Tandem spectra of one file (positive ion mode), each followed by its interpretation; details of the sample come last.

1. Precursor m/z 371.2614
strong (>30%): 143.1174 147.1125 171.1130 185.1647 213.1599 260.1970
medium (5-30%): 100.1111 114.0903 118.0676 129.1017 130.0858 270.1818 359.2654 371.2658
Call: Low-mass fragments fit 100.1111 C6H14N+. Tentative formulas, best first: C18H35N4O4+ (score 0.14, explains 87%). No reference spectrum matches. Eluted at 5.8 min.

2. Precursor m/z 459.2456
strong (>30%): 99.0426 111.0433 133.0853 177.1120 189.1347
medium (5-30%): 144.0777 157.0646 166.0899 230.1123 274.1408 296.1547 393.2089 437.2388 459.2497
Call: Tentative formulas, best first: C25H35N2O6+ (score 0.12, explains 91%). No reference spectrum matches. Eluted at 5.6 min.

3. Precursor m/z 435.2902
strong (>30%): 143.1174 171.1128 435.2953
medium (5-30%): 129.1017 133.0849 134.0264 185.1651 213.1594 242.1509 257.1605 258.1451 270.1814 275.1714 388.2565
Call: No formula scored well. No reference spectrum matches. Eluted at 5.9 min.

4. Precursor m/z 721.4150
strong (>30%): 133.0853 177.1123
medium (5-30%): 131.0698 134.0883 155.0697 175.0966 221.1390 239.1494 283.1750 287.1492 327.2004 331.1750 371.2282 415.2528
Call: Tentative formulas, best first: C39H61O12+ (score 0.13, explains 96%). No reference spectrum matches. Eluted at 6.1 min.

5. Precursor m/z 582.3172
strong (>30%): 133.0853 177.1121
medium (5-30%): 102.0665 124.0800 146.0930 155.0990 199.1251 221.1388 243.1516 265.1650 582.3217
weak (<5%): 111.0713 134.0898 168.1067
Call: Best ion formula, uncertain: C24H53ClNO12+. Eluted at 6.1 min.
Fragment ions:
  582.3217: C24H53ClNO12+ precursor
  265.1650: C12H25O6+
  243.1516: C14H24ClO+
  221.1388: C10H21O5+
  199.1251: C12H20Cl+
Possible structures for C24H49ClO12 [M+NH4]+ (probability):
  OCCOCCOCCOCCOCCOCCOCCOCCOCCOCCOCCOCCCl (0.50)
  not listed (0.50)

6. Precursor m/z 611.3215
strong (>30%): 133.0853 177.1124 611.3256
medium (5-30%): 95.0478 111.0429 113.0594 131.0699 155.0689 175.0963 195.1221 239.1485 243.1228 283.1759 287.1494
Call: Tentative formulas, best first: C28H51O14+ (score 0.26, explains 93%); C35H47O9+ (score 0.09, explains 93%). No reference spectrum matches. Eluted at 5.8 min.

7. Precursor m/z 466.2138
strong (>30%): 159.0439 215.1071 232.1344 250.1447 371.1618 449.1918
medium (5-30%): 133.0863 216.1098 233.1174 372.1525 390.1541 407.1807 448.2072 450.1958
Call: [M+NH4]+ of C22H28N2O8; a weak lead is CC(=O)NC1CC(=O)OC1C(O)C(=O)NC(CC(C)C)C1Cc2cccc(O)c2C(=O)O1 or something close to it. Eluted at 6.4 min.
Fragment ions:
  449.1918: C22H29N2O8+
  448.2072: C22H30N3O7+
  407.1807: C20H27N2O7+
  390.1541: C20H24NO7+
  372.1525: C19H22N3O5+
  371.1618: C20H23N2O5+
  233.1174: C14H17O3+
  232.1344: C14H18NO2+
  215.1071: C14H15O2+
  159.0439: C10H7O2+
Possible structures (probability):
  CC(=O)NC1CC(=O)OC1C(O)C(=O)NC(CC(C)C)C1Cc2cccc(O)c2C(=O)O1 as [M+NH4]+ (0.38)
  CC(=O)NC(CC(N)=O)C(O)C(O)C(=O)NC(CC(C)C)C1Cc2cccc(O)c2C(=O)O1 as [M+H]+ (0.14)
  not listed (0.48)

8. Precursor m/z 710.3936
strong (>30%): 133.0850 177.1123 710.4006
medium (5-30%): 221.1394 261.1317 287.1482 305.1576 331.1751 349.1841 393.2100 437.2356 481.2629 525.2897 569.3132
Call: Tentative formulas, best first: C33H60NO15+ (score 0.13, explains 100%). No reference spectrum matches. Eluted at 6.0 min.

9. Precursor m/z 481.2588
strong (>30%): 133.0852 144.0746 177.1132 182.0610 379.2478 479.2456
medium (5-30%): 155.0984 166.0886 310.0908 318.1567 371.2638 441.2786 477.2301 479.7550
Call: Best ion formula, uncertain: C20H42NaO11+. This scan alone may not settle the call. Eluted at 5.8 min.

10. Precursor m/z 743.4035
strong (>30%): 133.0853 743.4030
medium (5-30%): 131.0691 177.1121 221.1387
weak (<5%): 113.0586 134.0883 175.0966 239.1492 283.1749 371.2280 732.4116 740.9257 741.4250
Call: Tentative formulas, best first: C34H63O17+ (score 0.12, explains 79%). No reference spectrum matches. Eluted at 6.1 min.

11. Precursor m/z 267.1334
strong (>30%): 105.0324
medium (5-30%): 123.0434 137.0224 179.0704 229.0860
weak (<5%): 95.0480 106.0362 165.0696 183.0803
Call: Tentative formulas, best first: C13H19N2O4+ (score 0.49, explains 84%). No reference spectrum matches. Eluted at 6.4 min.

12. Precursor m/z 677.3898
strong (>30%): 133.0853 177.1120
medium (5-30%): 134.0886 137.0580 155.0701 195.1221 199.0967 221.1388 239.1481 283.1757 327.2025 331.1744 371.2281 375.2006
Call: Tentative formulas, best first: C37H57O11+ (score 0.10, explains 95%). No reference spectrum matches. Eluted at 6.0 min.

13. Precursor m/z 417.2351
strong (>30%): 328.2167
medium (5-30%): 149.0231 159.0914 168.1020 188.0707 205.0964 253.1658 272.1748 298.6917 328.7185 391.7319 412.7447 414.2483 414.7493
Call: Best ion formula, uncertain: C23H33N2O5+. This scan alone may not settle the call. Eluted at 5.7 min.

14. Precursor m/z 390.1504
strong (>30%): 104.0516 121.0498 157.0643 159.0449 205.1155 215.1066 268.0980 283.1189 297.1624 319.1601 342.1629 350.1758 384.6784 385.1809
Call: Best ion formula, uncertain: C20H24NO7+. This scan alone may not settle the call. Eluted at 6.5 min.

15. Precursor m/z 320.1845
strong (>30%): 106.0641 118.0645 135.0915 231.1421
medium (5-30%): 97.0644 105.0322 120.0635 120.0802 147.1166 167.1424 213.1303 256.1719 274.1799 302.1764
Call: Best ion formula, uncertain: C15H30NO4S+. This scan alone may not settle the call. Eluted at 6.5 min.
Fragment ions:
  302.1764: C15H28NO3S+
  274.1799: C14H28NO2S+
  256.1719: C14H26NOS+
  231.1421: C12H23O2S+
  213.1303: C12H21OS+
  167.1424: C11H19O+
  147.1166: C11H15+
  120.0802: C8H10N+
  120.0635: C4H10NO3+
  118.0645: C8H8N+
  106.0641: C7H8N+
  105.0322: C7H5O+
  97.0644: C6H9O+

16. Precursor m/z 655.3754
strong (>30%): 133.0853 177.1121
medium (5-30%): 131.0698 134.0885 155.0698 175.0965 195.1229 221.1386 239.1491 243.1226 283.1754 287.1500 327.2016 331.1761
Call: Tentative formulas, best first: C38H55O9+ (score 0.10, explains 96%). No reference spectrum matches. Eluted at 5.9 min.

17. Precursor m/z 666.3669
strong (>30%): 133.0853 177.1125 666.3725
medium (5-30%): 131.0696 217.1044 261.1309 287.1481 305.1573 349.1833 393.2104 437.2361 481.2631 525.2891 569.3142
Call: Tentative formulas, best first: C31H56NO14+ (score 0.20, explains 97%). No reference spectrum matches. Eluted at 5.9 min.

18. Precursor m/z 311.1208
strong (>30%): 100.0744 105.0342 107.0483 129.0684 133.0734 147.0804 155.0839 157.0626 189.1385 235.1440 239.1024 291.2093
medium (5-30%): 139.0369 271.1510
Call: Tentative formulas, best first: C14H19N2O6+ (score 0.20, explains 86%). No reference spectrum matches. Eluted at 6.4 min.

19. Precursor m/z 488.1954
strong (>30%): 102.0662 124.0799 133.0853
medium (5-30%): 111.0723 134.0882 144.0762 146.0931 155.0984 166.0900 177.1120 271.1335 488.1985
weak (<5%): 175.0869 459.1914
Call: Likely formula C22H31N3O8 ([M+Na]+, ion C22H31N3NaO8+). This ion alone may not settle the call. Eluted at 6.5 min.
Fragment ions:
  488.1985: C22H31N3NaO8+ precursor
  175.0869: C10H11N2O+
  102.0662: C3H8N3O+

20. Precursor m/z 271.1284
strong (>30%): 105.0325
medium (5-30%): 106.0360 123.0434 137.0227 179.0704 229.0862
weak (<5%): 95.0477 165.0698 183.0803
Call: Best ion formula, uncertain: C15H20NaO3+. Eluted at 6.4 min.
Fragment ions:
  179.0704: C10H11O3+
  137.0227: C7H5O3+
  123.0434: C7H7O2+
  105.0325: C7H5O+

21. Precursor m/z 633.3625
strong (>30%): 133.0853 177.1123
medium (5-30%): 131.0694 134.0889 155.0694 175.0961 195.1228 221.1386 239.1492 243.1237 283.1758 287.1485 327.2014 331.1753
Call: Best ion formula, uncertain: C28H57O15+. This scan alone may not settle the call. Eluted at 5.9 min.
Fragment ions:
  331.1753: C16H27O7+
  327.2014: C14H31O8+
  287.1485: C14H23O6+
  283.1758: C12H27O7+
  243.1237: C12H19O5+
  239.1492: C10H23O6+
  221.1386: C10H21O5+
  195.1228: C8H19O5+
  175.0961: C8H15O4+
  155.0694: C8H11O3+
  131.0694: C6H11O3+
Possible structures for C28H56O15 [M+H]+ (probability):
  COC(=O)CCOCCOCCOCCOCCOCCOCCOCCOCCOCCOCCOCCOCCO (0.27)
  CC(=O)OCCOCCOCCOCCOCCOCCOCCOCCOCCOCCOCCOCCOCCO (0.07)
  not listed (0.66)

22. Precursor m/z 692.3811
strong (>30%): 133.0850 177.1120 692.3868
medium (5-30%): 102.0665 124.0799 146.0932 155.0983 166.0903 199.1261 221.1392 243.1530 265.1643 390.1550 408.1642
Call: Best ion formula, uncertain: C33H58NO14+. This scan alone may not settle the call. Eluted at 6.4 min.
Fragment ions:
  692.3868: C33H58NO14+ precursor
  408.1642: C13H30NO13+
  390.1550: C13H28NO12+
  265.1643: C12H25O6+

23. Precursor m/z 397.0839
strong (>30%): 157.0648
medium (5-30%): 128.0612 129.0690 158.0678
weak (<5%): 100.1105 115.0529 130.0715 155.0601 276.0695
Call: Best ion formula, uncertain: C17H21N2O5S2+. Eluted at 5.7 min.
Fragment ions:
  157.0648: C11H9O+
  129.0690: C10H9+
  100.1105: C6H14N+
Possible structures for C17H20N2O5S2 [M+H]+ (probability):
  NC(CSSCC(NC(=O)C=CC=Cc1ccccc1)C(=O)O)C(=O)O (in silico) (0.16)
  not listed (0.84)

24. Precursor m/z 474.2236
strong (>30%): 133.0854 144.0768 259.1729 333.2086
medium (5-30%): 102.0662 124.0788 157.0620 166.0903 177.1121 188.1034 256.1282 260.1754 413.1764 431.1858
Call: Neutral losses: C2H8NO4P to 333.2086. No formula scored well. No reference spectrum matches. Eluted at 6.4 min.

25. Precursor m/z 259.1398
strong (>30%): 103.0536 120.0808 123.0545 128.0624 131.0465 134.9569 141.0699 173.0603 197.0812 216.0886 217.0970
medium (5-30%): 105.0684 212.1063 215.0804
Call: Tentatively lumizinone A, CC(C)Cc1ncc(Cc2ccc(O)cc2)[nH]c1=O (C15H18N2O2, [M+H]+). This scan alone may not settle the call. Eluted at 6.2 min.
Fragment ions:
  217.0970: C12H13N2O2+
  215.0804: C12H11N2O2+
  212.1063: C14H14NO+
  173.0603: C11H9O2+
  141.0699: C11H9+
  131.0465: C9H7O+
  123.0545: C6H7N2O+
  120.0808: C8H10N+
  105.0684: C8H9+
  103.0536: C8H7+
Possible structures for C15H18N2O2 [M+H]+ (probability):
  lumizinone A, CC(C)Cc1ncc(Cc2ccc(O)cc2)[nH]c1=O (0.68)
  not listed (0.32)

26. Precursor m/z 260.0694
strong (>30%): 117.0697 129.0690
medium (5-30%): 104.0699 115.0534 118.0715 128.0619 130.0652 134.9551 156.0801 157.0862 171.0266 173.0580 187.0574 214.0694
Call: Low-mass fragments fit 104.0699 C4H10NO2+. Tentative formulas, best first: C14H14NO2S+ (score 0.34, explains 84%). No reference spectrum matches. Eluted at 6.5 min.

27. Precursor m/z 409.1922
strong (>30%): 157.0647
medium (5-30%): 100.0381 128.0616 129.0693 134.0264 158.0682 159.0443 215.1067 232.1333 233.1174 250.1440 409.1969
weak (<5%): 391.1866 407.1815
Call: Likely formula C20H28N2O7 ([M+H]+, ion C20H29N2O7+). This scan alone may not settle the call. Eluted at 6.0 min.
Fragment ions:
  409.1969: C20H29N2O7+ precursor
  391.1866: C20H27N2O6+
  250.1440: C14H20NO3+
  233.1174: C14H17O3+
  232.1333: C14H18NO2+
  215.1067: C14H15O2+
  159.0443: C10H7O2+
  157.0647: C11H9O+
  129.0693: C10H9+
  100.0381: C4H6NO2+

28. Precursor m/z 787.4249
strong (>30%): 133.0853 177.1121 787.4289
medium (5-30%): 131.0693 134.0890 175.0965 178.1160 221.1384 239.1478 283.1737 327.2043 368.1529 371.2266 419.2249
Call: Best ion formula, uncertain: C36H67O18+. Eluted at 6.2 min.
Fragment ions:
  787.4289: C36H67O18+ precursor
  419.2249: C20H35O9+
  371.2266: C16H35O9+
  283.1737: C12H27O7+
  239.1478: C10H23O6+
  221.1384: C10H21O5+
  175.0965: C8H15O4+
  131.0693: C6H11O3+

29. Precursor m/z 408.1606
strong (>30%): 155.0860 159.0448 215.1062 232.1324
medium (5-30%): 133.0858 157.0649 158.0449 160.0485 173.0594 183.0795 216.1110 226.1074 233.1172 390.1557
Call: Likely formula C20H25NO8 ([M+H]+, ion C20H26NO8+). This scan alone may not settle the call. Eluted at 6.6 min.
Fragment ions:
  390.1557: C20H24NO7+
  233.1172: C14H17O3+
  232.1324: C14H18NO2+
  226.1074: C11H16NO4+
  215.1062: C14H15O2+
  183.0795: C13H11O+
  173.0594: C11H9O2+
  159.0448: C10H7O2+
  158.0449: C6H8NO4+
  157.0649: C11H9O+
  155.0860: C12H11+
Possible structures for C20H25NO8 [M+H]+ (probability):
  CC(C)CC(NC(=O)C(O)C1OC(=O)CC1O)C1Cc2cccc(O)c2C(=O)O1 (in silico) (0.15)
  not listed (0.85)

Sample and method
Species: Photorhabdus or Xenorhabdus
Acquired on: impact
Preparation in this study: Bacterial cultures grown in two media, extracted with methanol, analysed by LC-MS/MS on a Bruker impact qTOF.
Extract: methanol
Material: bacterial culture extract
Method: Bruker impact qTOF LC-MS/MS
Title: PhotoXeno Thai screen
MassIVE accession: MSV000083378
